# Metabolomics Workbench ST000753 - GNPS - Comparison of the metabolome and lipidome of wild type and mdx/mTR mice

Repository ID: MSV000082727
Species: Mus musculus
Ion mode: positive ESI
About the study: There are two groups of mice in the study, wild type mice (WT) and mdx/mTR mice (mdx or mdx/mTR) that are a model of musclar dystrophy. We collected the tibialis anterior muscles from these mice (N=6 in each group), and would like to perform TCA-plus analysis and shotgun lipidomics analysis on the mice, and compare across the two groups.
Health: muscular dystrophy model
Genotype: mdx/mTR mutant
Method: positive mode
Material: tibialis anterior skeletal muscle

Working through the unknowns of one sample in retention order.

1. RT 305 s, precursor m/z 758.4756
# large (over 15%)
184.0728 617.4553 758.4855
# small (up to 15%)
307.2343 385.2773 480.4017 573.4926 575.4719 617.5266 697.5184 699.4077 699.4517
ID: Best ion formula, uncertain: C43H69NO8P+.

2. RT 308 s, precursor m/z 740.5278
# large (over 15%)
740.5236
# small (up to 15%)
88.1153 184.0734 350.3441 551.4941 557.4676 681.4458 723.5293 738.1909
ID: Tentative formulas, best first: C39H75NNaO10+ (score 0.25, explains 72%).

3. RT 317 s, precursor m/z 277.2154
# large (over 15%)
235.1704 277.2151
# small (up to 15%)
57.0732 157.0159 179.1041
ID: Tentative formulas, best first: C18H29O2+ (score 0.38, explains 42%).
